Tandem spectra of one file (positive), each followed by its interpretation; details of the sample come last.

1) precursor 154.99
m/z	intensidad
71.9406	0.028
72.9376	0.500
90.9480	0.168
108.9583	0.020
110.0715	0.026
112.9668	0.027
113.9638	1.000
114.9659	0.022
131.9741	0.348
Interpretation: Likely inorganic or metal-containing ion. RT = 341 s

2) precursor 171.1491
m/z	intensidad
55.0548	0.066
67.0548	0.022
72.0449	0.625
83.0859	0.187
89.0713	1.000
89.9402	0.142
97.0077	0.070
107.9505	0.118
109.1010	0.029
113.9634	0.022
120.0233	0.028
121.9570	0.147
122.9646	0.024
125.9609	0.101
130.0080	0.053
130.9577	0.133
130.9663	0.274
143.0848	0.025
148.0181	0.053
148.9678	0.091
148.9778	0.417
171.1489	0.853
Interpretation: Fragments with one fitting formula: 89.0713 C3H9N2O+, 83.0859 C6H11+, 72.0449 C3H6NO+, 55.0548 C4H7+. Formula: undetermined. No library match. RT = 339 s

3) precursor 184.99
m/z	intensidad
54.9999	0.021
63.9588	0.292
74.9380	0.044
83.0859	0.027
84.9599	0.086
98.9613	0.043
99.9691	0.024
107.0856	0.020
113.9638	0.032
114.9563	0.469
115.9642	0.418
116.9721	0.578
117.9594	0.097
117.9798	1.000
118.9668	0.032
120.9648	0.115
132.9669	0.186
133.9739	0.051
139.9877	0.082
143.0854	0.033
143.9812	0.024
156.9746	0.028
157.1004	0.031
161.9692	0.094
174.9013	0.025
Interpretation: Likely inorganic or metal-containing ion. RT = 339 s

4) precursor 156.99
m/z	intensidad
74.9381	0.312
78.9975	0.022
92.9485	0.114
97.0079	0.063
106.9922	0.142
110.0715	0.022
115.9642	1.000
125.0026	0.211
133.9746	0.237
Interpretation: Likely inorganic or metal-containing ion. A better scan would help confirm this. RT = 343 s

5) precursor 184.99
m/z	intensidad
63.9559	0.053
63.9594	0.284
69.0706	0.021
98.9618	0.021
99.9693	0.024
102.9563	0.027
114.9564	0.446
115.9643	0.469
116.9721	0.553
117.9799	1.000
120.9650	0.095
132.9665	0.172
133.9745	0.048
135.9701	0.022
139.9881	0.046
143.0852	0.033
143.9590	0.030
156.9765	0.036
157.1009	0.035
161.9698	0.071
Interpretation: Likely inorganic or metal-containing ion. RT = 342 s

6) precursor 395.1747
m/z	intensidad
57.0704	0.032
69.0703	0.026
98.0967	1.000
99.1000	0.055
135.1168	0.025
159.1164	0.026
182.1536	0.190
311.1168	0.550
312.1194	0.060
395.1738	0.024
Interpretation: Fragments with one fitting formula: 98.0967 C6H12N+. Formula: undetermined. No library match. RT = 340 s

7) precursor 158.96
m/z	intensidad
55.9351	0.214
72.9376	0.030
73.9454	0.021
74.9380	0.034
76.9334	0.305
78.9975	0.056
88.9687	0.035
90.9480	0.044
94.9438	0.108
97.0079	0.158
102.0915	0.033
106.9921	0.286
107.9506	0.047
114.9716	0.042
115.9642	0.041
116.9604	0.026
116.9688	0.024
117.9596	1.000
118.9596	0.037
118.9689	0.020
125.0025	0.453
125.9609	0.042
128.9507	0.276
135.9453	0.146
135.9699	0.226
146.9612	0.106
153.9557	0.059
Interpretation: Probably not a sample metabolite as such: calcium adduct ion, CaC4H2NO2Na+. RT = 339 s

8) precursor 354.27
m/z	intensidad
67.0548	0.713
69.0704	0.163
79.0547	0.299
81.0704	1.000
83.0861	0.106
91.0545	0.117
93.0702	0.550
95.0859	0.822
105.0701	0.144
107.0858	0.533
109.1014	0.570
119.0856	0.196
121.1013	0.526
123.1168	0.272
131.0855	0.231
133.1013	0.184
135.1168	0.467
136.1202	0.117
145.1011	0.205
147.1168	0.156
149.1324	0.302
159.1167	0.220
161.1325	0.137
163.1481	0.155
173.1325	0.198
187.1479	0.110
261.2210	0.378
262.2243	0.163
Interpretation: Fragments with one fitting formula: 149.1324 C11H17+, 147.1168 C11H15+, 145.1011 C11H13+, 135.1168 C10H15+, 133.1013 C10H13+, 131.0855 C10H11+, 123.1168 C9H15+, 119.0856 C9H11+, 109.1014 C8H13+, 107.0858 C8H11+, 105.0701 C8H9+, 95.0859 C7H11+, 93.0702 C7H9+, 91.0545 C7H7+, 83.0861 C6H11+, 81.0704 C6H9+, 79.0547 C6H7+, 69.0704 C5H9+, 67.0548 C5H7+. Formula: undetermined. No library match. RT = 343 s

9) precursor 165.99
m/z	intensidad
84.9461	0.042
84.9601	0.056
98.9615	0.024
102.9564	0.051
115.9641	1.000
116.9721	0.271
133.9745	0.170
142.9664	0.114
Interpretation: Likely inorganic or metal-containing ion. RT = 341 s

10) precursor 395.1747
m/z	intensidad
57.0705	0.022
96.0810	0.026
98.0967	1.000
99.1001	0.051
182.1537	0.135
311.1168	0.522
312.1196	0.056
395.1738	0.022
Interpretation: Fragments with one fitting formula: 98.0967 C6H12N+. Formula: undetermined. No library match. RT = 337 s

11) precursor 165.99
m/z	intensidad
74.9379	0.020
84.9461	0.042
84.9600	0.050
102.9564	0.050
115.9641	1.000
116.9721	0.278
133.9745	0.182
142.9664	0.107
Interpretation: Likely inorganic or metal-containing ion. RT = 338 s

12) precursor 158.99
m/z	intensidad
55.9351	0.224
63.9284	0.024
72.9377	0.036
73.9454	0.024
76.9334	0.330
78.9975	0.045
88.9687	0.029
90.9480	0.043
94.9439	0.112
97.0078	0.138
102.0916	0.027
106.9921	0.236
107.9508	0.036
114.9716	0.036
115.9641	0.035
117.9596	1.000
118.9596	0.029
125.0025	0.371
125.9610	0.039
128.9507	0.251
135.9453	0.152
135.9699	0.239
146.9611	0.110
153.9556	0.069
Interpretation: Likely inorganic or metal-containing ion. RT = 342 s

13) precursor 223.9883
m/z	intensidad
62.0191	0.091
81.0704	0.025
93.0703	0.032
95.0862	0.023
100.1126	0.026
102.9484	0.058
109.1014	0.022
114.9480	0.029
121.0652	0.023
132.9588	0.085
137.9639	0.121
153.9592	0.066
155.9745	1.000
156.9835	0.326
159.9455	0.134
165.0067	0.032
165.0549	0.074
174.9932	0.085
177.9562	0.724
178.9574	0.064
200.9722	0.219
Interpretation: Likely inorganic or metal-containing ion. RT = 337 s

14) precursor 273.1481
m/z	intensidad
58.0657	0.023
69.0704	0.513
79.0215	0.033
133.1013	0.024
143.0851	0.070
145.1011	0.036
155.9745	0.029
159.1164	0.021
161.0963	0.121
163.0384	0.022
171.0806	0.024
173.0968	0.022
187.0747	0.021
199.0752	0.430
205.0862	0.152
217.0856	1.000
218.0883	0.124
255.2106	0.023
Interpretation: Fragments with one fitting formula: 143.0851 C11H11+, 69.0704 C5H9+. Formula: undetermined. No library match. RT = 340 s

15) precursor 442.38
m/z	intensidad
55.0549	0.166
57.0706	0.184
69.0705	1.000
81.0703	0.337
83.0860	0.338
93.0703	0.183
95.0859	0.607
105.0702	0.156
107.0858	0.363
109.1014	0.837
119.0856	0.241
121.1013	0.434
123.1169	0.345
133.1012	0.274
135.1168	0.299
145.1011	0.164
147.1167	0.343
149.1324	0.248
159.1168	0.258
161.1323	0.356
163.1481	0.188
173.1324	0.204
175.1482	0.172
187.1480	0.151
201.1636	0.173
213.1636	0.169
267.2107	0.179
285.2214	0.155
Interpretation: Fragments with one fitting formula: 173.1324 C13H17+, 163.1481 C12H19+, 161.1323 C12H17+, 159.1168 C12H15+, 149.1324 C11H17+, 147.1167 C11H15+, 145.1011 C11H13+, 135.1168 C10H15+, 133.1012 C10H13+, 123.1169 C9H15+, 119.0856 C9H11+, 109.1014 C8H13+, 107.0858 C8H11+, 105.0702 C8H9+, 95.0859 C7H11+, 93.0703 C7H9+, 83.0860 C6H11+, 81.0703 C6H9+, 69.0705 C5H9+. Formula: undetermined. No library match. RT = 343 s

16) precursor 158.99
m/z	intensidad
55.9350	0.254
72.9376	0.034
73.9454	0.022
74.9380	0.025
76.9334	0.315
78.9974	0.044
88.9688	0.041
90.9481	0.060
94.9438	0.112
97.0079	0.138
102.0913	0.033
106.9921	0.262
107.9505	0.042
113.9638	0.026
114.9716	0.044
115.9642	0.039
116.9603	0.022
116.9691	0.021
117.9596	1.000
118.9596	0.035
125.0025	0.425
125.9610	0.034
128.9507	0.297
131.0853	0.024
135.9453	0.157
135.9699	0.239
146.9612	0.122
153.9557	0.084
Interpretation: Likely inorganic or metal-containing ion. RT = 334 s

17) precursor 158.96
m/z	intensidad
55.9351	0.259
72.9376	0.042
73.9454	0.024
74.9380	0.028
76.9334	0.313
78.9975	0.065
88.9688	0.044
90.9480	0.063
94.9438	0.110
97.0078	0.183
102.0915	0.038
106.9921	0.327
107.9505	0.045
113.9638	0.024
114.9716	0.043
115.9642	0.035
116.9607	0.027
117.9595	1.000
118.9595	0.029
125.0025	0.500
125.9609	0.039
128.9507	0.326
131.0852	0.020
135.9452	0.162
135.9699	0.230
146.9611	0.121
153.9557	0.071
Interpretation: Probably not a sample metabolite as such: calcium adduct ion, CaC4H2NO2Na+. RT = 335 s

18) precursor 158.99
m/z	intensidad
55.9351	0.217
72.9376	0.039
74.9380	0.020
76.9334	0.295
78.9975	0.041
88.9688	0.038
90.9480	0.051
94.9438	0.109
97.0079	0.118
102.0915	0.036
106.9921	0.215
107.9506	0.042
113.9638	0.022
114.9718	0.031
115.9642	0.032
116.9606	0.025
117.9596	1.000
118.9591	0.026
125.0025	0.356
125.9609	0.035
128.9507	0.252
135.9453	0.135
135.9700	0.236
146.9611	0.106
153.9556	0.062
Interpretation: Likely inorganic or metal-containing ion. RT = 338 s

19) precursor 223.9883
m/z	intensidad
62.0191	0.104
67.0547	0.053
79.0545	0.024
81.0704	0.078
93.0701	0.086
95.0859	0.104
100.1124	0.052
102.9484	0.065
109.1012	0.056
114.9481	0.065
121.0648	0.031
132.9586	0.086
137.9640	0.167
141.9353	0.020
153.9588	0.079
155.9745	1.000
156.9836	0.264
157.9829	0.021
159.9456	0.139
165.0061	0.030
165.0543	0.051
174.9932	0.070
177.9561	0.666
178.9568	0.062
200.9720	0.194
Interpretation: Likely inorganic or metal-containing ion. RT = 341 s

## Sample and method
Organism: Euphorbiaceae
Acquired on: Q-Exactive Plus
Preparation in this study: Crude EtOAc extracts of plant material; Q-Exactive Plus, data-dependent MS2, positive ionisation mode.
Sample: method: Q-Exactive Plus, ddMS2, positive mode; extract: ethyl acetate; material: plant crude extract; setting: New Caledonia
Study: New Caledonian Euphorbiaceae part1
Repository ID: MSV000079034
